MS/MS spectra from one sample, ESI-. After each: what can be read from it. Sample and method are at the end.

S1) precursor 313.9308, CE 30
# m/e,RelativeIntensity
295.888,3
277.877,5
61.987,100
Likely inorganic or metal-containing ion. Retention 20.7 min.

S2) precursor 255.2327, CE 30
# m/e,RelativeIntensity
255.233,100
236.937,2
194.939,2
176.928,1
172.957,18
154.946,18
Tentative composition C16H31O2-. Retention 20.7 min.

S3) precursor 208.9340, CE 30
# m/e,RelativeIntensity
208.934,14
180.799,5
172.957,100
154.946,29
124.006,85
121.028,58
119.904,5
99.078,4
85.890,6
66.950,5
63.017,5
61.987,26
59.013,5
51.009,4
Likely metal adduct ion. Retention 20.7 min.

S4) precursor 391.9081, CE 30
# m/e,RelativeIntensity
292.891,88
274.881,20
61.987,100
Likely inorganic or metal-containing ion. Retention 20.7 min.

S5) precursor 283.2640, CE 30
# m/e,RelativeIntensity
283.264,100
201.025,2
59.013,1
The ion is C18H35O2-. Retention 20.7 min.

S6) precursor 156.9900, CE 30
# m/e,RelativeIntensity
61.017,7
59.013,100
Mass differences fit H3PO4 to 59.013. Formula: undetermined. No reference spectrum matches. The spectrum may be mixed. Retention 20.7 min.

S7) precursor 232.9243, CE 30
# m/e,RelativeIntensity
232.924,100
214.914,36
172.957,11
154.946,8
Likely inorganic or metal-containing ion. Retention 20.7 min.

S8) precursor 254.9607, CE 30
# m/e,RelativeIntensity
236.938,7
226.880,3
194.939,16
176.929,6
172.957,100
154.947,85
Likely inorganic or metal-containing ion. The spectrum may be mixed. Retention 20.7 min.

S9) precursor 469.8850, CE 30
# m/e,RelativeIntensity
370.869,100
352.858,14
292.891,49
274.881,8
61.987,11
Likely inorganic or metal-containing ion. Retention 20.7 min.

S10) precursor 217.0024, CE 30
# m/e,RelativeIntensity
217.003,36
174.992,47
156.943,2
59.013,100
Mass differences fit C2H2O to 174.992. Ranked ion formulas (unconfirmed): C4H11O6P2- (76% of fragment height). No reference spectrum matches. Retention 20.7 min.

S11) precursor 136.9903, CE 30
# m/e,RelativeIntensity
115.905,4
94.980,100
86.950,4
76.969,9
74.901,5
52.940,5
Likely inorganic or metal-containing ion. This scan alone may not settle the call. Retention 20.7 min.

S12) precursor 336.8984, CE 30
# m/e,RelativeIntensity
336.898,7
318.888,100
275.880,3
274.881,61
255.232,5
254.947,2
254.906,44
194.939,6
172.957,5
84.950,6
Likely inorganic or metal-containing ion. Retention 20.7 min.

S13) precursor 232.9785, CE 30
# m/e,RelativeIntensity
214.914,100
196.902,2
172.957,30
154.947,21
Likely inorganic or metal-containing ion. The spectrum may be mixed. Retention 20.7 min.

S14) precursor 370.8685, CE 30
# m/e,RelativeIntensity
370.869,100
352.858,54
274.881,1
Likely inorganic or metal-containing ion. Retention 20.7 min.

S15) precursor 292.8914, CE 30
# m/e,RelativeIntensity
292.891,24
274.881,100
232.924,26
Likely inorganic or metal-containing ion. This scan alone may not settle the call. Retention 20.7 min.

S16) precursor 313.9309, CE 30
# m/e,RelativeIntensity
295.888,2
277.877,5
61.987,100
Likely inorganic or metal-containing ion. Retention 20.7 min.

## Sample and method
Sample origin: Mus musculus
Acquired on: Thermo Q Exactive HF-X Orbitrap
Preparation in this study: Liver cryo-homogenized, 30 mg extracted with acetonitrile/methanol/water (4/4/2), dried; HILIC (ZIC-HILIC) LC-MS on Q Exactive HF-X, positive and negative modes.
Study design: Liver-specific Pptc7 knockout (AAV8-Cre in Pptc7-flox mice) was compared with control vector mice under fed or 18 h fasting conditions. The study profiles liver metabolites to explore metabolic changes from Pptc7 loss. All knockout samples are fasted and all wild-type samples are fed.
This injection: genotype: hepatic Pptc7 knockout; method: HILIC negative mode; material: Liver; treatment: fasting 18 h; extract: acetonitrile/methanol/water 4/4/2
Title: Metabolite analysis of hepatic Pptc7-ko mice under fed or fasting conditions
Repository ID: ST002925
